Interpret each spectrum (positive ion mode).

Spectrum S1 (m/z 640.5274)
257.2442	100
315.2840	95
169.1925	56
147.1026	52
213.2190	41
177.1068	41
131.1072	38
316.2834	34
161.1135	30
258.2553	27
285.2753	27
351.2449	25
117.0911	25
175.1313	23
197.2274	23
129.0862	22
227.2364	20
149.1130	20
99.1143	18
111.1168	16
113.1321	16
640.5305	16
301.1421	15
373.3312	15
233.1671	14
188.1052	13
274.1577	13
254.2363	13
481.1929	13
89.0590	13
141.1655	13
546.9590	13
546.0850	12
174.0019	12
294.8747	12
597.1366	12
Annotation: By mass alone: 113.1321 C8H17+, 111.1168 C8H15+, 89.0590 C4H9O2+. Retention 737 s.

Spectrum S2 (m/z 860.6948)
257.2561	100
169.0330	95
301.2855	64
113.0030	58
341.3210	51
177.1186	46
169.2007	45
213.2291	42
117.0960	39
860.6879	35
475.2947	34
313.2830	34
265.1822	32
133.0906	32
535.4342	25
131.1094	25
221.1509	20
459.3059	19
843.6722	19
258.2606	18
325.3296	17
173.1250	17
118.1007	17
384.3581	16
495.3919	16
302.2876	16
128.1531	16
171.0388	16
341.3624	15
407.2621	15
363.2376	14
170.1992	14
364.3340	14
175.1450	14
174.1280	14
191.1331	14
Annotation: Precursor loses NH3 to 843.6722. By mass alone: 174.1280 C12H16N+. Retention 702 s.

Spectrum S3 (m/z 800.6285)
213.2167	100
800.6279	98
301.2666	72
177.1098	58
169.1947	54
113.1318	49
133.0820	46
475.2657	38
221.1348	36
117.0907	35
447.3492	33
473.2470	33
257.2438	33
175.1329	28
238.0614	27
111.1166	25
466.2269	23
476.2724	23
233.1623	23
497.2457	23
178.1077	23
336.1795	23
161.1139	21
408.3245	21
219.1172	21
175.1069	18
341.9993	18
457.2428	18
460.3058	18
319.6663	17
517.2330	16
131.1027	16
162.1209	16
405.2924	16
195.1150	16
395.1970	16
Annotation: By mass alone: 169.1947 C12H25+, 113.1318 C8H17+, 111.1166 C8H15+. Retention 715 s.

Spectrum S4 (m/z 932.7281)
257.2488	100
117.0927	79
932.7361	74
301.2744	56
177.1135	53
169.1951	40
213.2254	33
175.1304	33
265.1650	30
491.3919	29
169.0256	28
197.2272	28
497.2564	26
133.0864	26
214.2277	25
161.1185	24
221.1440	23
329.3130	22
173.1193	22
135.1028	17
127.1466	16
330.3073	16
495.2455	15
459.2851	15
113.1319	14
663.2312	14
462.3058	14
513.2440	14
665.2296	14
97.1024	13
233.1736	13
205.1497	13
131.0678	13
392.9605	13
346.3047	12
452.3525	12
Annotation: By mass alone: 169.1951 C12H25+, 113.1319 C8H17+, 97.1024 C7H13+. Retention 744 s.

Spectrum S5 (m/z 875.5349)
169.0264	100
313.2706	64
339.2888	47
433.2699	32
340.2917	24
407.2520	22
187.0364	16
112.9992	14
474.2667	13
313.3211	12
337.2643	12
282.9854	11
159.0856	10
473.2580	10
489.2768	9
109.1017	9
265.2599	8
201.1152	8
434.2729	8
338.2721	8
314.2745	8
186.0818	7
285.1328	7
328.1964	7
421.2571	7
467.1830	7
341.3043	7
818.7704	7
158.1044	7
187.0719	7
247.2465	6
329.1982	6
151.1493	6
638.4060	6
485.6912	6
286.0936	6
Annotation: By mass alone: 151.1493 C11H19+, 109.1017 C8H13+. Retention 640 s.

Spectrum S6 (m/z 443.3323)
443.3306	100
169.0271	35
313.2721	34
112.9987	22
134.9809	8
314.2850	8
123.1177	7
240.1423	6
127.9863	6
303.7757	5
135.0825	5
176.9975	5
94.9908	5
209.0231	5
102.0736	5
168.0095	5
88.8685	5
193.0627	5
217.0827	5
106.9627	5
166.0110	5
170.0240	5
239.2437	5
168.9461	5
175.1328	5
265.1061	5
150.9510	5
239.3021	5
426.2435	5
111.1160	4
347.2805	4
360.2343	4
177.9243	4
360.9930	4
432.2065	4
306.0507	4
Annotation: By mass alone: 123.1177 C9H15+, 111.1160 C8H15+. Retention 620 s.

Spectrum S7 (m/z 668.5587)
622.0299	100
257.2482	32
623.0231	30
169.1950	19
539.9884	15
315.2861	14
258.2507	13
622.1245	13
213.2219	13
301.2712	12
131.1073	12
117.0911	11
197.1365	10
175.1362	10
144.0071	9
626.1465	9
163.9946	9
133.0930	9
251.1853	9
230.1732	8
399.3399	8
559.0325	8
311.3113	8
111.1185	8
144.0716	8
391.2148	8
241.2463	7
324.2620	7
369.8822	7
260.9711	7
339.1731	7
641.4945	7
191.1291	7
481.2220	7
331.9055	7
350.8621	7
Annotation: By mass alone: 169.1950 C12H25+. Retention 741 s.

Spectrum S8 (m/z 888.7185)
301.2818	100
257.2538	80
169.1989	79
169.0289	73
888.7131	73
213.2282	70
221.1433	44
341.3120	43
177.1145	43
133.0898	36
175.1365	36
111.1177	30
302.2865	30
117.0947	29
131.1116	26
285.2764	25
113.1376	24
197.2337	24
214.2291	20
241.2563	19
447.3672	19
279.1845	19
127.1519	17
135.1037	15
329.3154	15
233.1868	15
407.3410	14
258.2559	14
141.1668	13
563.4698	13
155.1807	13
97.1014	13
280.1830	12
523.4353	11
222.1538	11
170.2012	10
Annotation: By mass alone: 155.1807 C11H23+, 111.1177 C8H15+, 97.1014 C7H13+. Retention 749 s.

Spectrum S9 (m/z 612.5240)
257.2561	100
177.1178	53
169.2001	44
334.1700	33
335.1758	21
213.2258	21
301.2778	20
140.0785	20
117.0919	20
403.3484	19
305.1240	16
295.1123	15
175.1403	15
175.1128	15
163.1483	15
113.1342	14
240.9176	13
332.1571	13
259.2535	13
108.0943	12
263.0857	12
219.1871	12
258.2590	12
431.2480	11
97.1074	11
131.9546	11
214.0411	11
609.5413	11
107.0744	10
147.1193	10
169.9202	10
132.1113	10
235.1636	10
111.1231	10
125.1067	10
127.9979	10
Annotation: By mass alone: 163.1483 C12H19+, 117.0919 C6H13O2+. Retention 679 s.

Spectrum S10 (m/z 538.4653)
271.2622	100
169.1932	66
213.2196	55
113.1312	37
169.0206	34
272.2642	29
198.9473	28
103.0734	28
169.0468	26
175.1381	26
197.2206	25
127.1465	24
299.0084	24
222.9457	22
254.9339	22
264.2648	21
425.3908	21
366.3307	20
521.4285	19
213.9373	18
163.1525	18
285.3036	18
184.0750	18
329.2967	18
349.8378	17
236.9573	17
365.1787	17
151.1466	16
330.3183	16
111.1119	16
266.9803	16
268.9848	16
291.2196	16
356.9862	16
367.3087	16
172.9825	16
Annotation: By mass alone: 113.1312 C8H17+. Retention 731 s.

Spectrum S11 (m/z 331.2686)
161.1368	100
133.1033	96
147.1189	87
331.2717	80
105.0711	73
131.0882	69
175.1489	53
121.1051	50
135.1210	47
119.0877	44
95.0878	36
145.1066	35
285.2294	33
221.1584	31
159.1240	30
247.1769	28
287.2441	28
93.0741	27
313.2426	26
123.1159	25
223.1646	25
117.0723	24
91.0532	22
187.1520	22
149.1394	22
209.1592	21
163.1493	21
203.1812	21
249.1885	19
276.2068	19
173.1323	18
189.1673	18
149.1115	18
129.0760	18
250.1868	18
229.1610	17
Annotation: Precursor loses C2H6O to 285.2294. By mass alone: 149.1394 C5H17N4O+, 105.0711 C8H9+. Retention 682 s.

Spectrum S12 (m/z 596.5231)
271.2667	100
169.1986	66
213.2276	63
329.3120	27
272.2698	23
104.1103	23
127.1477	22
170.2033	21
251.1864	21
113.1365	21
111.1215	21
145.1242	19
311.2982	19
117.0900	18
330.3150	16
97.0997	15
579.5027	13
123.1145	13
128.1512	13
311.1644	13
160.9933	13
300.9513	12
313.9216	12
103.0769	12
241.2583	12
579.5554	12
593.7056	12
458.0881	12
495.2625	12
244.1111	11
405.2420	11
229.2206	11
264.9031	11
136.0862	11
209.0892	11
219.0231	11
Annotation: By mass alone: 127.1477 C9H19+, 103.0769 C5H11O2+. Retention 749 s.

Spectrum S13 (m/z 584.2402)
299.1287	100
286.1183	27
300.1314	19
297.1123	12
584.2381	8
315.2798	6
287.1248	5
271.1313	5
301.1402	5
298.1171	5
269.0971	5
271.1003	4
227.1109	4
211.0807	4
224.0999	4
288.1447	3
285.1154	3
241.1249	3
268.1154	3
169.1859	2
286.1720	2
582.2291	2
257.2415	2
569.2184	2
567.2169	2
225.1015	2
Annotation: Tentative formulas, best first: C30H38N3O7S+, score 0.10. Retention 716 s.

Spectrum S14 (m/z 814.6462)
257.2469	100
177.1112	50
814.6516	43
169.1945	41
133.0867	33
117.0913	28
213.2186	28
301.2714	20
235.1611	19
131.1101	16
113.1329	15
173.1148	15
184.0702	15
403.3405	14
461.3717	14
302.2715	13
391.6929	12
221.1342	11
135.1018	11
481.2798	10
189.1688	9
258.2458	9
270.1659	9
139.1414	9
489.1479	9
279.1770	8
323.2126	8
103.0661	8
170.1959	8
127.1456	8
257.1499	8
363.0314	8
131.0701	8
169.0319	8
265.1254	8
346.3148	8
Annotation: By mass alone: 169.1945 C12H25+, 135.1018 C6H15O3+, 113.1329 C8H17+. Retention 739 s.

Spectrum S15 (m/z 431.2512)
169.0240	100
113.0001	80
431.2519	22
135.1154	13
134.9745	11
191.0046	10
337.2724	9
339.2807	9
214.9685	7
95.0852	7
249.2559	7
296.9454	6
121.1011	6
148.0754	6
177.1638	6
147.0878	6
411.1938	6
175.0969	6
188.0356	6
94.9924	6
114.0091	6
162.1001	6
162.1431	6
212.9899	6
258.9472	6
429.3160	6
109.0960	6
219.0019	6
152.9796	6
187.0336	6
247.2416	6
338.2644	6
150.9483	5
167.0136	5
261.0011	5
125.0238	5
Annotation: By mass alone: 169.0240 C6H5N2O4+, 121.1011 C9H13+. Retention 661 s.

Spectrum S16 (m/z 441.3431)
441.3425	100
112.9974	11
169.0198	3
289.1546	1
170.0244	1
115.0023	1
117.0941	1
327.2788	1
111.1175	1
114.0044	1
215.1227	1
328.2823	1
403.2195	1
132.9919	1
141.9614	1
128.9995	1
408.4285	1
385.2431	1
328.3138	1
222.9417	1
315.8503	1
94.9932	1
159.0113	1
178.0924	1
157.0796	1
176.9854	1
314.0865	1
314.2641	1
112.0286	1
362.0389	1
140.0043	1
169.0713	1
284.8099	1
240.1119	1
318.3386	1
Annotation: By mass alone: 115.0023 C4H3O4+, 111.1175 C8H15+. Retention 722 s.

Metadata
Source: Homo sapiens
Mass spectrometer: maXis
Preparation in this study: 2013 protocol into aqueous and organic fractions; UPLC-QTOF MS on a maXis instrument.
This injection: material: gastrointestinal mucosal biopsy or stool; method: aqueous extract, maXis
Project: Human dataset
